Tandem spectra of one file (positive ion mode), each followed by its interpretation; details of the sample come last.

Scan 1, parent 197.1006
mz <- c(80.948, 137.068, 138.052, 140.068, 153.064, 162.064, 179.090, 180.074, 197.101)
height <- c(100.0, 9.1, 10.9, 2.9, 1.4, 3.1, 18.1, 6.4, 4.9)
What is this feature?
The ion is C6H14N4NaO2+. Some main peaks are unassigned, so the spectrum may be mixed. RT 17 s.

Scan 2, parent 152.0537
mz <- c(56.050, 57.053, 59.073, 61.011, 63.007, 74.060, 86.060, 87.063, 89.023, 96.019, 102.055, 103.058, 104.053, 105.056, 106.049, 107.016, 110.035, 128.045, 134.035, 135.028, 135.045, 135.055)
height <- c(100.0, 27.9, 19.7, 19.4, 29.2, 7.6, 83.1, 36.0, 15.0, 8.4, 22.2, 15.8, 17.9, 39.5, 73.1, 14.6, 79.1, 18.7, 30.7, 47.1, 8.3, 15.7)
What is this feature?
Precursor loses NH3 to 135.028, CH2O2 to 106.049. Small ions: 102.055 C4H8NO2+, 89.023 C3H5O3+, 86.060 C4H8NO+, 74.060 C3H8NO+. Formula: undetermined. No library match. RT 24 s.

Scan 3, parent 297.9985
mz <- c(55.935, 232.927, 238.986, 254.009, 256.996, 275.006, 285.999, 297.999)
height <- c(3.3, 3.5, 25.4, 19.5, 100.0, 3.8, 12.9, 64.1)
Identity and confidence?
Precursor loses CO2 to 254.009. Tentative formulas, best first: C6H10N3O7P2+ (score 0.58, explains 87%); C9H9NNaO7S+ (score 0.42, explains 80%). The first would be C6H9N3O7P2 as [M+H]+. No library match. RT 91 s.

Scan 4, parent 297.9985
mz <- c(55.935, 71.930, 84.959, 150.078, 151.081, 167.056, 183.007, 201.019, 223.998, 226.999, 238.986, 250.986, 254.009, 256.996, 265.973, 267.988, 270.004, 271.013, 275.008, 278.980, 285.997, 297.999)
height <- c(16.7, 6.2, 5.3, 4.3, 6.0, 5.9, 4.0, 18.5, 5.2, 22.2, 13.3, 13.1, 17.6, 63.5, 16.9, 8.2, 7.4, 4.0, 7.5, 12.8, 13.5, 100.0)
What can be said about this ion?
Reads as iron adduct ion (FeC8H10N4O5+). Estimated probability 0.70. RT 59 s.

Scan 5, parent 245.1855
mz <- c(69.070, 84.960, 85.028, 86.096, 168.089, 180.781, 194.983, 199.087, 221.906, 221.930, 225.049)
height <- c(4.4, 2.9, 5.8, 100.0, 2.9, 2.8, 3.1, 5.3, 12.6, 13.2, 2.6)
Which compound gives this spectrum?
Tentative composition C12H25N2O3+. This ion alone may not settle the call. Estimated probability 0.58. RT 97 s.
Peak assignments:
- 69.070: C5H9+
- 85.028: C4H5O2+
- 86.096: C5H12N+

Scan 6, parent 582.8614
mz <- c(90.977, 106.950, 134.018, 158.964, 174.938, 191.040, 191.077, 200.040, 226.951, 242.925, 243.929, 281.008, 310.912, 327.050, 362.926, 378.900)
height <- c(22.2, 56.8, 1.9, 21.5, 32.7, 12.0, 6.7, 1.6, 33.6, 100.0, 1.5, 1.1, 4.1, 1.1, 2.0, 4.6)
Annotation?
Reads as inorganic or metal-containing ion. Estimated probability 0.80. RT 16 s.

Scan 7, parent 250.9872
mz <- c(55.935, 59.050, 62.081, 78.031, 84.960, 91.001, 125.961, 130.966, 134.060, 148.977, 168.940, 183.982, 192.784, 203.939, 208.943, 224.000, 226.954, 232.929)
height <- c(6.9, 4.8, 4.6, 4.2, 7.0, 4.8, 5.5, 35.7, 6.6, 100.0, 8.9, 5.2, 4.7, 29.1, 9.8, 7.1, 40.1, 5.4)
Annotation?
Reads as inorganic or metal-containing ion. Estimated probability 0.80. RT 71 s.

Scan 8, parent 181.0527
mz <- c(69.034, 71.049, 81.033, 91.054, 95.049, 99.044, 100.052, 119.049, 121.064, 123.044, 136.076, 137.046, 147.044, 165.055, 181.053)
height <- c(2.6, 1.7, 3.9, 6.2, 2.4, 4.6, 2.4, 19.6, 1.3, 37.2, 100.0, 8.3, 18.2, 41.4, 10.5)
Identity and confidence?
Tentative composition C6H13O4S+. This spectrum alone may not be enough to confirm it. Some main peaks are unassigned, so the spectrum may be mixed. RT 29 s.

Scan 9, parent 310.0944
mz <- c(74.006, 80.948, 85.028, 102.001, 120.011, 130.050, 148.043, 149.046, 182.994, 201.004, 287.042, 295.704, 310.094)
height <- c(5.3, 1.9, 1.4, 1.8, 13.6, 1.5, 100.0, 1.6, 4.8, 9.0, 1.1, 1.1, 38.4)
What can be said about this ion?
Precursor loses C6H10O5 to 148.043. Tentative formulas, best first: C11H20NO7S+ (score 0.17, explains 67%). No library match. RT 29 s.

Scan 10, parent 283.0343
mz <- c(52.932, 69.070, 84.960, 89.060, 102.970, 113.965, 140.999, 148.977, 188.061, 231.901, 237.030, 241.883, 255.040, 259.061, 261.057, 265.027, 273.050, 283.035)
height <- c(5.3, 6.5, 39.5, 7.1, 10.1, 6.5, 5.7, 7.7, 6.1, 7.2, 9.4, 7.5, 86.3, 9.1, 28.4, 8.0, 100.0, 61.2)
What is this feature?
Reads as calcium adduct ion (CaC8H11N4O5+). Estimated probability 0.64. RT 60 s.

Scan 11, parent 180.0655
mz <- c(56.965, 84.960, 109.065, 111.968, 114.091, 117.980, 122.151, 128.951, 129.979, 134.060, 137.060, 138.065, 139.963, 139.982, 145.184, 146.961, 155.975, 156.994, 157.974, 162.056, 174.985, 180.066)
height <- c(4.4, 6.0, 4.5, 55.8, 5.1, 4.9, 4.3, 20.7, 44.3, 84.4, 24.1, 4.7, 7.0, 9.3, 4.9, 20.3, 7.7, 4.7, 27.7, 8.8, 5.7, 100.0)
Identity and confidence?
The ion is C9H10NO3+. RT 54 s.

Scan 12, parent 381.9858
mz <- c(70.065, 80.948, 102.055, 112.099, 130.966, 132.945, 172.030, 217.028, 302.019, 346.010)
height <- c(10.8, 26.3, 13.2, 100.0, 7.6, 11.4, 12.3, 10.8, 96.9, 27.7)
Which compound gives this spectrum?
Reads as iron adduct ion (FeC13H12NO9+). Estimated probability 0.57. RT 30 s.

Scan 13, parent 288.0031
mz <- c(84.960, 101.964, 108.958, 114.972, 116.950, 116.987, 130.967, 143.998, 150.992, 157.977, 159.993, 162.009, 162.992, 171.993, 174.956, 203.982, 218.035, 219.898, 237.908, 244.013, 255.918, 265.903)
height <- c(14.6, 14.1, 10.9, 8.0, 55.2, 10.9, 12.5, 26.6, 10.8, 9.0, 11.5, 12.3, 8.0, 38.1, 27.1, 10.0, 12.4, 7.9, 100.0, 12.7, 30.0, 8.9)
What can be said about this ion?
Reads as inorganic or metal-containing ion. Estimated probability 0.80. RT 48 s.

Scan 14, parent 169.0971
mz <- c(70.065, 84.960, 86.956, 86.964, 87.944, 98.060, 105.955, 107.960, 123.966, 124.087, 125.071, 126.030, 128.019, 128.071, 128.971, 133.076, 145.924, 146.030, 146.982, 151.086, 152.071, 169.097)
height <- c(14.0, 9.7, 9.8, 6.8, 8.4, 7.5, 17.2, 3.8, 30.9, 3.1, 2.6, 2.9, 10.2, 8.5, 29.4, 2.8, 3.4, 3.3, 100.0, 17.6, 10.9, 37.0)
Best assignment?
Tentative composition C8H13N2O2+. Some main peaks are unassigned, so the spectrum may be mixed. RT 47 s.

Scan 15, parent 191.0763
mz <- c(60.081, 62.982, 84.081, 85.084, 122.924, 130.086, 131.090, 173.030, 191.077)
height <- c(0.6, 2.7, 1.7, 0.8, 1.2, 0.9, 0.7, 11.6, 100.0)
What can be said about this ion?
Formula: undetermined. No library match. RT 16 s.

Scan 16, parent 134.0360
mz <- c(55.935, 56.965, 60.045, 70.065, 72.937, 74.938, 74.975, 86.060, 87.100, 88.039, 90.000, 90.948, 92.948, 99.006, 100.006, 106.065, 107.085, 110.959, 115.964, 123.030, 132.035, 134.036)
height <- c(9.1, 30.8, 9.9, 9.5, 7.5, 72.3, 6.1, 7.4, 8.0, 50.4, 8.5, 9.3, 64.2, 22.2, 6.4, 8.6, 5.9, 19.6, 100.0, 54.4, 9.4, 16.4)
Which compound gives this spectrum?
Small ions: 86.060 C4H8NO+, 70.065 C4H8N+, 60.045 C2H6NO+. Formula: undetermined. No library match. RT 70 s.

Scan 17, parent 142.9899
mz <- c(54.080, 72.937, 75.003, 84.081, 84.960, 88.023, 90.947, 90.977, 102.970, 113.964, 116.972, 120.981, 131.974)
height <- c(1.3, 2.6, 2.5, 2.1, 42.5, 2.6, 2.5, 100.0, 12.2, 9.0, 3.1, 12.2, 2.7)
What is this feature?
Reads as inorganic or metal-containing ion. Estimated probability 0.80. RT 14 s.

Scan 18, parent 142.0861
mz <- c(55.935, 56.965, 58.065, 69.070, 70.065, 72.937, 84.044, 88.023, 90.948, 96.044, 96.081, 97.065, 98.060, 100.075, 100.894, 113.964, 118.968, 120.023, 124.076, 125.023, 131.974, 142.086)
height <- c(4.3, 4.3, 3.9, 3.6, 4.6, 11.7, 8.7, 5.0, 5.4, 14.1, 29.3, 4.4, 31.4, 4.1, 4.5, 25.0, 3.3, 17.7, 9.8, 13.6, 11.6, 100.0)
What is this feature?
Tentative composition C7H12NO2+. Estimated probability 0.78. RT 31 s.
Peak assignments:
- 58.065: C3H8N+ (loss of C4H4O2)
- 69.070: C5H9+ (loss of C2H3NO2)
- 70.065: C4H8N+ (loss of C3H4O2)
- 84.044: C4H6NO+ (loss of C3H6O)
- 96.044: C5H6NO+ (loss of C2H6O)
- 96.081: C6H10N+ (loss of CH2O2)
- 97.065: C6H9O+ (loss of CH3NO)
- 98.060: C5H8NO+ (loss of C2H4O)
- 100.075: C5H10NO+ (loss of C2H2O)
- 124.076: C7H10NO+ (loss of H2O)
- 142.086: C7H12NO2+ precursor

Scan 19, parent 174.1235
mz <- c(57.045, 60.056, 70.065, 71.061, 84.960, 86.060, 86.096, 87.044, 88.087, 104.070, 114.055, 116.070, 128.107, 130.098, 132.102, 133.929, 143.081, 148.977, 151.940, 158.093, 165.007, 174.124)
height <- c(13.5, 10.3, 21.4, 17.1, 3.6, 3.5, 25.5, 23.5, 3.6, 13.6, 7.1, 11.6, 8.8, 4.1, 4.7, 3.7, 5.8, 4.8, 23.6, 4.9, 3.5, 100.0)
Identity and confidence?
Likely formula C7H15N3O2 ([M+H]+, ion C7H16N3O2+). Estimated probability 0.85. RT 23 s.
Peak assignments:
- 57.045: C2H5N2+
- 70.065: C4H8N+
- 71.061: C3H7N2+
- 86.060: C4H8NO+ (loss of C3H8N2O)
- 86.096: C5H12N+ (loss of C2H4N2O2)
- 87.044: C4H7O2+ (loss of C3H9N3)
- 88.087: C3H10N3+ (loss of C4H6O2)
- 104.070: C4H10NO2+ (loss of C3H6N2)
- 114.055: C5H8NO2+ (loss of C2H8N2)
- 116.070: C5H10NO2+ (loss of C2H6N2)
- 130.098: C5H12N3O+ (loss of C2H4O)
- 132.102: C6H14NO2+ (loss of CH2N2)
- 143.081: C6H11N2O2+ (loss of CH5N)
- 158.093: C6H12N3O2+ (loss of CH4)
- 174.124: C7H16N3O2+ precursor

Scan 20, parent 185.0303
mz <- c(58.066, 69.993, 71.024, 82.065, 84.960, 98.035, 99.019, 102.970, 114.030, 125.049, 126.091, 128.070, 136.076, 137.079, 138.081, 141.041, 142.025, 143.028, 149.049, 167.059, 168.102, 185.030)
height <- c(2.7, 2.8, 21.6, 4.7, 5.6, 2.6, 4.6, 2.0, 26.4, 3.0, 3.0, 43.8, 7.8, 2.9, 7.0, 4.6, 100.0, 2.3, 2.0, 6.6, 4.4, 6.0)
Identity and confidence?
Likely formula C5H4N4O4 ([M+H]+, ion C5H5N4O4+). Class: Imidazopyrimidines. A better scan would help confirm this. Estimated probability 0.91. RT 23 s.
Peak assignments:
- 71.024: C2H3N2O+
- 99.019: C3H3N2O2+ (loss of C2H2N2O2)
- 114.030: C3H4N3O2+ (loss of C2HNO2)
- 141.041: C4H5N4O2+ (loss of CO2)
- 142.025: C4H4N3O3+ (loss of HNCO)
- 185.030: C5H5N4O4+ precursor
Chance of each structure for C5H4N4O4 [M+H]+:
- 33% 5-Hydroxyisourate, O=C1N=C(O)C2(O)NC(O)=NC2=N1
- 20% 1,3,6,8-Tetraazaspiro[4.4]nonane-2,4,7,9-tetrone, O=C1NC(=O)C2(N1)NC(=O)NC2=O
- 9% 4-hydroxy-3,9-dihydropurine-2,6,8-trione, O=C1N=C2C(=O)NC(=O)NC2(O)N1
- 6% O=C1NC(=O)C23NC(=O)NC2(N1)O3
- 6% 8,8-dihydroxy-3H-purine-2,6-dione, O=c1[nH]c(=O)c2c([nH]1)=NC(O)(O)N=2
- 26% none of these

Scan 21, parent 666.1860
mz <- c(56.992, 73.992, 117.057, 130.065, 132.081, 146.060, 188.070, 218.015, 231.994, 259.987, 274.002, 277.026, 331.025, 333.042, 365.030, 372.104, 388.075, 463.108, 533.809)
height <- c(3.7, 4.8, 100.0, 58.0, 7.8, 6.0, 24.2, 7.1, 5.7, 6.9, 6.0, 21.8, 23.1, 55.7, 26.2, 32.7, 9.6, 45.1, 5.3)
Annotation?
Precursor loses C8H13NO5 to 463.108. Small ions: 132.081 C9H10N+, 130.065 C9H8N+. Often a marker: 130.065 (indole methylene); isomers are possible. Formula: undetermined. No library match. RT 64 s.

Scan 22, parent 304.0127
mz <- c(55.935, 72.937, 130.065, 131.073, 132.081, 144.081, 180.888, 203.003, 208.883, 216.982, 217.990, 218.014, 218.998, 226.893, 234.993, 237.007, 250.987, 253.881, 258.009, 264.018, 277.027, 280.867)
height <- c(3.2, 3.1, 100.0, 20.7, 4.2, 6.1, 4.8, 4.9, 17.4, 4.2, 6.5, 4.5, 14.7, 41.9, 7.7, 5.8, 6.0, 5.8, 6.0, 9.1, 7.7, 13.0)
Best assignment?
Formula: undetermined. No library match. RT 62 s.

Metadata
Organism or sample type: Homo sapiens
Instrument: Q Exactive
Material: serum (NIST SRM 1950)
Dose: dilution factor 1
Extract: 80% ethanol
Method: Luna 1.6 um C18 PS
Dataset: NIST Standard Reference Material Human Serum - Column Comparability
